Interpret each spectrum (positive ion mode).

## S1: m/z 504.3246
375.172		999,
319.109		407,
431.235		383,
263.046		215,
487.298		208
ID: [M+NH4]+ of C29H43O4P; best candidate, uncertain: CC(C)(C)c1cc2c(c(C(C)(C)C)c1)OP(=O)(O)Oc1c(cc(C(C)(C)C)cc1C(C)(C)C)C2. Eluted at 5.8 min.
Annotated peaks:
  263.046 C13H12O4P+
  319.109 C17H20O4P+ (C12H27N lost)
  375.172 C21H28O4P+ (C8H19N lost)
  431.235 C25H36O4P+ (C4H11N lost)
  487.298 C29H44O4P+ (NH3 lost)
Chance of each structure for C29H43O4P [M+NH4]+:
  0.63 CC(C)(C)c1cc2c(c(C(C)(C)C)c1)OP(=O)(O)Oc1c(cc(C(C)(C)C)cc1C(C)(C)C)C2
  0.37 other

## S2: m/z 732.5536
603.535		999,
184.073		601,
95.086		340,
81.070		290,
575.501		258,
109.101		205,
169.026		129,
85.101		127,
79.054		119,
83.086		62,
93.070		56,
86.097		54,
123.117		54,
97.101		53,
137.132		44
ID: Composition C40H79NO8P+; not identified further. Class: Glycerophospholipids. A better scan would help confirm this. Eluted at 5.8 min.
Annotated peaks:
  79.054 C6H7+
  81.070 C6H9+
  83.086 C6H11+
  85.101 C6H13+
  93.070 C7H9+
  95.086 C7H11+
  97.101 C7H13+
  109.101 C8H13+
  123.117 C9H15+
  137.132 C10H17+
  169.026 C4H10O5P+
  184.073 C5H15NO4P+
  575.501 C37H67O4+ (C3H12NO4P lost)
  603.535 C39H71O4+ (CH8NO4P lost)

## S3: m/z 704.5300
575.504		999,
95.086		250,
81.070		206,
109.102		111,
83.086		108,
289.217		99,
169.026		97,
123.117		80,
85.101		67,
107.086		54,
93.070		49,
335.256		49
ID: Fragments with one fitting formula: 123.117 C9H15+, 109.102 C8H13+, 107.086 C8H11+, 95.086 C7H11+, 85.101 C6H13+, 83.086 C6H11+, 81.070 C6H9+. Eluted at 5.9 min.

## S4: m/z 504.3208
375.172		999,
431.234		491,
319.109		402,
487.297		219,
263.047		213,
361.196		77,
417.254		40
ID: [M+NH4]+ of C29H43O4P; best candidate, uncertain: CC(C)(C)c1cc2c(c(C(C)(C)C)c1)OP(=O)(O)Oc1c(cc(C(C)(C)C)cc1C(C)(C)C)C2. Eluted at 6.0 min.
Annotated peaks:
  263.047 C13H12O4P+
  319.109 C17H20O4P+ (C12H27N lost)
  375.172 C21H28O4P+ (C8H19N lost)
  417.254 C25H38O3P+ (C4H9NO lost)
  431.234 C25H36O4P+ (C4H11N lost)
  487.297 C29H44O4P+ (NH3 lost)
Chance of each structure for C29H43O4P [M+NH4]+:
  0.63 CC(C)(C)c1cc2c(c(C(C)(C)C)c1)OP(=O)(O)Oc1c(cc(C(C)(C)C)cc1C(C)(C)C)C2
  0.37 other

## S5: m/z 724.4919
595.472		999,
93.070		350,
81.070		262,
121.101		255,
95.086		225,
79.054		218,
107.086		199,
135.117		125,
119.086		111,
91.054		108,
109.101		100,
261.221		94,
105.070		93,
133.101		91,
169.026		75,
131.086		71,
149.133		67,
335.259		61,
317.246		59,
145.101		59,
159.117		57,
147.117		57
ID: Ion formula probably C40H71NO8P+. Eluted at 6.0 min.
Annotated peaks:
  79.054 C6H7+
  81.070 C6H9+
  91.054 C7H7+
  93.070 C7H9+
  95.086 C7H11+
  105.070 C8H9+
  107.086 C8H11+
  109.101 C8H13+
  119.086 C9H11+
  121.101 C9H13+
  131.086 C10H11+
  133.101 C10H13+
  135.117 C10H15+
  145.101 C11H13+
  147.117 C11H15+
  149.133 C11H17+
  159.117 C12H15+
  169.026 C4H10O5P+
  261.221 C18H29O+
  335.259 C21H35O3+

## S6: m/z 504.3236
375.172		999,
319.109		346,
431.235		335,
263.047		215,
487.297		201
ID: [M+NH4]+ of C29H43O4P; best candidate, uncertain: CC(C)(C)c1cc2c(c(C(C)(C)C)c1)OP(=O)(O)Oc1c(cc(C(C)(C)C)cc1C(C)(C)C)C2. Eluted at 6.0 min.
Annotated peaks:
  263.047 C13H12O4P+
  319.109 C17H20O4P+ (C12H27N lost)
  375.172 C21H28O4P+ (C8H19N lost)
  431.235 C25H36O4P+ (C4H11N lost)
  487.297 C29H44O4P+ (NH3 lost)
Chance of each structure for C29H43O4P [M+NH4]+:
  0.63 CC(C)(C)c1cc2c(c(C(C)(C)C)c1)OP(=O)(O)Oc1c(cc(C(C)(C)C)cc1C(C)(C)C)C2
  0.37 other

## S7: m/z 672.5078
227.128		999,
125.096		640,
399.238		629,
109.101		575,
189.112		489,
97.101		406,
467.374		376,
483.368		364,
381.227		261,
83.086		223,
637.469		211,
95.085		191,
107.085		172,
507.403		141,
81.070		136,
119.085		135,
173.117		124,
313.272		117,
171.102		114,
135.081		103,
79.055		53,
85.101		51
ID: Ion formula probably C37H70NO9+. Eluted at 6.0 min.
Annotated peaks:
  79.055 C6H7+
  81.070 C6H9+
  83.086 C6H11+
  85.101 C6H13+
  95.085 C7H11+
  97.101 C7H13+
  107.085 C8H11+
  109.101 C8H13+
  119.085 C9H11+
  125.096 C8H13O+
  135.081 C9H11O+
  171.102 C9H15O3+
  173.117 C9H17O3+
  189.112 C9H17O4+
  227.128 C12H19O4+
  313.272 C19H37O3+
  399.238 C21H35O7+
  467.374 C28H51O5+
  483.368 C28H51O6+ (C9H19NO3 lost)
  507.403 C31H55O5+ (C6H15NO4 lost)
  637.469 C37H65O8+ (H2O + NH3 lost)

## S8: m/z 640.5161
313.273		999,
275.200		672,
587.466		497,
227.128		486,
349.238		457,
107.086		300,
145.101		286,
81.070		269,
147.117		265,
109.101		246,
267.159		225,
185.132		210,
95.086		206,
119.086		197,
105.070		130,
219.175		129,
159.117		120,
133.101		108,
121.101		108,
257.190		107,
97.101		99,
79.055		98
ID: Ion formula probably C37H70NO7+. Eluted at 6.0 min.
Annotated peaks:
  79.055 C6H7+
  81.070 C6H9+
  95.086 C7H11+
  97.101 C7H13+
  105.070 C8H9+
  107.086 C8H11+
  109.101 C8H13+
  119.086 C9H11+
  121.101 C9H13+
  133.101 C10H13+
  145.101 C11H13+
  147.117 C11H15+
  159.117 C12H15+
  185.132 C14H17+
  219.175 C15H23O+
  227.128 C12H19O4+
  257.190 C18H25O+
  267.159 C15H23O4+
  275.200 C18H27O2+
  313.273 C19H37O3+
  349.238 C21H33O4+
  587.466 C37H63O5+ (2 H2O + NH3 lost)

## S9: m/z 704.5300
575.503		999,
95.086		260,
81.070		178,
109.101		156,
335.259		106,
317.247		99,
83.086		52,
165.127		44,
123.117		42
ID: Tentative formulas, best first: C38H74NO10+, score 0.72. Under C38H74NO10+: fragment formulas: 575.503 C37H67O4+, 335.259 C21H35O3+, 317.247 C21H33O2+, 165.127 C11H17O+, 123.117 C9H15+, 109.101 C8H13+, 95.086 C7H11+, 83.086 C6H11+, 81.070 C6H9+. Eluted at 6.1 min.

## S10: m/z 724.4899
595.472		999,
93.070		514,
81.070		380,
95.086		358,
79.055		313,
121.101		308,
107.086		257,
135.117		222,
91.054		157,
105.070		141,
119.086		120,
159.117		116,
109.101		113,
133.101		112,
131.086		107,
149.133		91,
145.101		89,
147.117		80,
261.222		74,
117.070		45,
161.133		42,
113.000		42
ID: Ion formula probably C40H71NO8P+. Eluted at 6.1 min.
Annotated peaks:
  79.055 C6H7+
  81.070 C6H9+
  91.054 C7H7+
  93.070 C7H9+
  95.086 C7H11+
  105.070 C8H9+
  107.086 C8H11+
  109.101 C8H13+
  113.000 CH6O4P+
  117.070 C9H9+
  119.086 C9H11+
  121.101 C9H13+
  131.086 C10H11+
  133.101 C10H13+
  135.117 C10H15+
  145.101 C11H13+
  147.117 C11H15+
  149.133 C11H17+
  159.117 C12H15+
  161.133 C12H17+
  261.222 C18H29O+

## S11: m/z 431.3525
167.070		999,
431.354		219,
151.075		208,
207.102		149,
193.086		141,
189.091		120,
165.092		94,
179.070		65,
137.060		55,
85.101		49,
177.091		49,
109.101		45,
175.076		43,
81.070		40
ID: Likely formula C28H46O3 ([M+H]+, ion C28H47O3+). Eluted at 6.2 min.
Annotated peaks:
  81.070 C6H9+
  85.101 C6H13+
  109.101 C8H13+
  137.060 C8H9O2+
  151.075 C9H11O2+
  165.092 C10H13O2+
  167.070 C9H11O3+
  175.076 C11H11O2+
  177.091 C11H13O2+
  179.070 C10H11O3+
  189.091 C12H13O2+
  193.086 C11H13O3+
  207.102 C12H15O3+
  431.354 precursor
Chance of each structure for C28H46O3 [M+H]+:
  0.25 CC(=CCC1=C(O)C(C)=C(C)C(=O)C1=O)CCCC(C)CCCC(C)CCCC(C)C
  0.19 CC1=C(C)C2=C(CCC(C)(CCCC(C)CCCC(C)CCCC(C)C)O2)C(=O)C1=O
  0.03 2-hexadecyl-2,7,8-trimethyl-3,4-dihydrochromene-5,6-dione, CCCCCCCCCCCCCCCCC1(C)CCC2=C(O1)C(C)=C(C)C(=O)C2=O
  0.53 other

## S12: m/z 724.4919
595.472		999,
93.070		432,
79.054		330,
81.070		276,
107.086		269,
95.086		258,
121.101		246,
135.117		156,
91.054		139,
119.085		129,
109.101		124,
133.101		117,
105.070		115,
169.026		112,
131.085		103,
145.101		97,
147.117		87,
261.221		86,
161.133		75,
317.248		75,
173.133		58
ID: Likely CCC=CCC=CCC=CCCCCCCCC(=O)OCC(COP(=O)(O)OC)OC(=O)CCCCCCCC=CCC=CCC=CCC or a close isomer (C40H67O8P, [M+NH4]+). Eluted at 6.2 min.
Annotated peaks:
  79.054 C6H7+
  81.070 C6H9+
  91.054 C7H7+
  93.070 C7H9+
  95.086 C7H11+
  105.070 C8H9+
  107.086 C8H11+
  109.101 C8H13+
  119.085 C9H11+
  121.101 C9H13+
  131.085 C10H11+
  133.101 C10H13+
  135.117 C10H15+
  145.101 C11H13+
  147.117 C11H15+
  161.133 C12H17+
  169.026 C4H10O5P+
  173.133 C13H17+
  261.221 C18H29O+
  317.248 C21H33O2+
Chance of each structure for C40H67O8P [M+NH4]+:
  0.81 CCC=CCC=CCC=CCCCCCCCC(=O)OCC(COP(=O)(O)OC)OC(=O)CCCCCCCC=CCC=CCC=CCC
  0.19 other

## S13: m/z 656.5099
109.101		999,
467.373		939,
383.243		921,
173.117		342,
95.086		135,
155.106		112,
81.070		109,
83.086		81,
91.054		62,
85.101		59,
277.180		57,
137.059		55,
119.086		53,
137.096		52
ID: Ion formula probably C37H70NO8+. Eluted at 6.2 min.
Annotated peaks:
  81.070 C6H9+
  83.086 C6H11+
  85.101 C6H13+
  91.054 C7H7+
  95.086 C7H11+
  109.101 C8H13+
  119.086 C9H11+
  137.059 C8H9O2+
  137.096 C9H13O+
  155.106 C9H15O2+
  173.117 C9H17O3+
  277.180 C17H25O3+
  383.243 C21H35O6+
  467.373 C28H51O5+ (C9H19NO3 lost)

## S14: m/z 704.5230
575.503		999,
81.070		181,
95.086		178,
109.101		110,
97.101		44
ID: Tentatively CCCCCC=CCC=CCCCCCCCC(=O)OC(COC(=O)CCCCCCCCCCCCCCC)COP(=O)(O)OC or a related isomer (C38H71O8P, [M+NH4]+). Class: Glycerophospholipids. Eluted at 6.2 min.
Annotated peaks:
  81.070 C6H9+
  95.086 C7H11+
  97.101 C7H13+
  109.101 C8H13+
  575.503 C37H67O4+ (CH8NO4P lost)
Chance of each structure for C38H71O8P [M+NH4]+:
  0.53 CCCCCC=CCC=CCCCCCCCC(=O)OC(COC(=O)CCCCCCCCCCCCCCC)COP(=O)(O)OC
  0.04 CCCCCC=CCC=CCCCCCCCC(=O)OCC(COP(=O)(O)OC)OC(=O)CCCCCCCCCCCCCCC (in silico)
  0.03 CCCCCC=CCCCCCCCC(=O)OCC(COP(=O)(O)OC)OC(=O)CCCCCCCC=CCCCCCCCCC
  0.40 other

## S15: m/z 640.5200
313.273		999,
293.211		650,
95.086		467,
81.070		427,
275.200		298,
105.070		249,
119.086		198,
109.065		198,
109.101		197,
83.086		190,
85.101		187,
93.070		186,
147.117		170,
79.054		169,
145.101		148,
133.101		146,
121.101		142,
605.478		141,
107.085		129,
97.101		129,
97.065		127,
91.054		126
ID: Ion formula probably C37H70NO7+. Eluted at 6.3 min.
Annotated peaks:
  79.054 C6H7+
  81.070 C6H9+
  83.086 C6H11+
  85.101 C6H13+
  91.054 C7H7+
  93.070 C7H9+
  95.086 C7H11+
  97.065 C6H9O+
  97.101 C7H13+
  105.070 C8H9+
  107.085 C8H11+
  109.065 C7H9O+
  109.101 C8H13+
  119.086 C9H11+
  121.101 C9H13+
  133.101 C10H13+
  145.101 C11H13+
  147.117 C11H15+
  275.200 C18H27O2+
  293.211 C18H29O3+
  313.273 C19H37O3+
  605.478 C37H65O6+ (H2O + NH3 lost)

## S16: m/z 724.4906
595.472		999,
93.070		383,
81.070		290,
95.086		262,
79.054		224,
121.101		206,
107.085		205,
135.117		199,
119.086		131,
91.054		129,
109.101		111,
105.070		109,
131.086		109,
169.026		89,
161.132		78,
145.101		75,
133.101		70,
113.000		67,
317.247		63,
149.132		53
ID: Likely CCC=CCC=CCC=CCCCCCCCC(=O)OCC(COP(=O)(O)OC)OC(=O)CCCCCCCC=CCC=CCC=CCC or a close isomer (C40H67O8P, [M+NH4]+). Eluted at 6.3 min.
Annotated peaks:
  79.054 C6H7+
  81.070 C6H9+
  91.054 C7H7+
  93.070 C7H9+
  95.086 C7H11+
  105.070 C8H9+
  107.085 C8H11+
  109.101 C8H13+
  113.000 CH6O4P+
  119.086 C9H11+
  121.101 C9H13+
  131.086 C10H11+
  133.101 C10H13+
  135.117 C10H15+
  145.101 C11H13+
  149.132 C11H17+
  161.132 C12H17+
  169.026 C4H10O5P+
  317.247 C21H33O2+
Chance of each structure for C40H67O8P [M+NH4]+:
  0.81 CCC=CCC=CCC=CCCCCCCCC(=O)OCC(COP(=O)(O)OC)OC(=O)CCCCCCCC=CCC=CCC=CCC
  0.19 other

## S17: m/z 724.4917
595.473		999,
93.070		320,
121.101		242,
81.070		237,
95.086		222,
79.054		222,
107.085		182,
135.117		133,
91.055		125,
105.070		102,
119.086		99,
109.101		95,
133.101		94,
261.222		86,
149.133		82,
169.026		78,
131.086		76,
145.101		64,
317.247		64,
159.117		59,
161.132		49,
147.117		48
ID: Ion formula probably C40H71NO8P+. Eluted at 6.3 min.
Annotated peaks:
  79.054 C6H7+
  81.070 C6H9+
  91.055 C7H7+
  93.070 C7H9+
  95.086 C7H11+
  105.070 C8H9+
  107.085 C8H11+
  109.101 C8H13+
  119.086 C9H11+
  121.101 C9H13+
  131.086 C10H11+
  133.101 C10H13+
  135.117 C10H15+
  145.101 C11H13+
  147.117 C11H15+
  149.133 C11H17+
  159.117 C12H15+
  161.132 C12H17+
  169.026 C4H10O5P+
  261.222 C18H29O+
  317.247 C21H33O2+

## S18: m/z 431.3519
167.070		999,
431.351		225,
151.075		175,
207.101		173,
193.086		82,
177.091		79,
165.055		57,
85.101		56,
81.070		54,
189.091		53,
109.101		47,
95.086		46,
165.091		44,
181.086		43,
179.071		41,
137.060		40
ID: Likely formula C28H46O3 ([M+H]+, ion C28H47O3+). Eluted at 6.4 min.
Annotated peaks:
  81.070 C6H9+
  85.101 C6H13+
  95.086 C7H11+
  109.101 C8H13+
  137.060 C8H9O2+
  151.075 C9H11O2+
  165.055 C9H9O3+
  165.091 C10H13O2+
  167.070 C9H11O3+
  177.091 C11H13O2+
  179.071 C10H11O3+
  181.086 C10H13O3+
  189.091 C12H13O2+
  193.086 C11H13O3+
  207.101 C12H15O3+
  431.351 precursor
Chance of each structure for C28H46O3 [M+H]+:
  0.25 CC(=CCC1=C(O)C(C)=C(C)C(=O)C1=O)CCCC(C)CCCC(C)CCCC(C)C
  0.19 CC1=C(C)C2=C(CCC(C)(CCCC(C)CCCC(C)CCCC(C)C)O2)C(=O)C1=O
  0.03 2-hexadecyl-2,7,8-trimethyl-3,4-dihydrochromene-5,6-dione, CCCCCCCCCCCCCCCCC1(C)CCC2=C(O1)C(C)=C(C)C(=O)C2=O
  0.53 other

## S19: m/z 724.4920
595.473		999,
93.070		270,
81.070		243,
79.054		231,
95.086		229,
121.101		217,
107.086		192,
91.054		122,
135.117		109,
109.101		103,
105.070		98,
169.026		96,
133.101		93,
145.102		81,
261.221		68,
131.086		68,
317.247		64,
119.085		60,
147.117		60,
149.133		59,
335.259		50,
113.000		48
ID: Ion formula probably C40H71NO8P+. Eluted at 6.4 min.
Annotated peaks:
  79.054 C6H7+
  81.070 C6H9+
  91.054 C7H7+
  93.070 C7H9+
  95.086 C7H11+
  105.070 C8H9+
  107.086 C8H11+
  109.101 C8H13+
  113.000 CH6O4P+
  119.085 C9H11+
  121.101 C9H13+
  131.086 C10H11+
  133.101 C10H13+
  135.117 C10H15+
  145.102 C11H13+
  147.117 C11H15+
  149.133 C11H17+
  169.026 C4H10O5P+
  261.221 C18H29O+
  317.247 C21H33O2+
  335.259 C21H35O3+

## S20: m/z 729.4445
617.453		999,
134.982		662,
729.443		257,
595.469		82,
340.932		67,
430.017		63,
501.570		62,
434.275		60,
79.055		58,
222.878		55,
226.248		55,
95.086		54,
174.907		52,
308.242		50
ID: Likely CCC=CCC=CCC=CCCCCCCCC(=O)OCC(COP(=O)(O)OC)OC(=O)CCCCCCCC=CCC=CCC=CCC or a close isomer (C40H67O8P, [M+Na]+). A better scan would help confirm this. Eluted at 6.4 min.
Annotated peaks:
  79.055 C6H7+
  95.086 C7H11+
  134.982 CH5NaO4P+
  729.443 precursor
Chance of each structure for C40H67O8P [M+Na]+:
  0.37 CCC=CCC=CCC=CCCCCCCCC(=O)OCC(COP(=O)(O)OC)OC(=O)CCCCCCCC=CCC=CCC=CCC
  0.05 CCC=CCC=CCC=CCC=CCCCCCCC(=O)OC(COC(=O)CCCCCCCC=CCC=CCCC)COP(=O)(O)OC
  0.58 other

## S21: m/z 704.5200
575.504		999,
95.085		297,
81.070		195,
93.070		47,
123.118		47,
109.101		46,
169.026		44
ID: Tentatively CCCCCC=CCC=CCCCCCCCC(=O)OC(COC(=O)CCCCCCCCCCCCCCC)COP(=O)(O)OC or a related isomer (C38H71O8P, [M+NH4]+). Class: Glycerophospholipids. Eluted at 6.5 min.
Annotated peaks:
  81.070 C6H9+
  93.070 C7H9+
  95.085 C7H11+
  109.101 C8H13+
  123.118 C9H15+
  169.026 C4H10O5P+
  575.504 C37H67O4+ (CH8NO4P lost)
Chance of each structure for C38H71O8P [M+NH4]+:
  0.54 CCCCCC=CCC=CCCCCCCCC(=O)OC(COC(=O)CCCCCCCCCCCCCCC)COP(=O)(O)OC
  0.04 CCCCCC=CCC=CCCCCCCCC(=O)OCC(COP(=O)(O)OC)OC(=O)CCCCCCCCCCCCCCC (in silico)
  0.03 CCCCCC=CCCCCCCCC(=O)OCC(COP(=O)(O)OC)OC(=O)CCCCCCCC=CCCCCCCCCC
  0.39 other

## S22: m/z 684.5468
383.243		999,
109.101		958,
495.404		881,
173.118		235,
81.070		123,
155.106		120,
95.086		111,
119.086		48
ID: Tentative formulas, best first: C36H80NO6P2+, score 0.09. Fragments with one fitting formula: 173.118 C9H17O3+, 109.101 C8H13+, 95.086 C7H11+, 81.070 C6H9+. Eluted at 6.5 min.

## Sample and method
Sample origin: Cucumis melo
Instrument: Q Exactive
Study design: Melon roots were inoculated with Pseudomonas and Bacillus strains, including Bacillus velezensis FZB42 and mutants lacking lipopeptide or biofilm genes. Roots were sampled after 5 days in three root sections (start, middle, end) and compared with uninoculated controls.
Time: 5 days
Material: root, start section
Project: bacterized roots
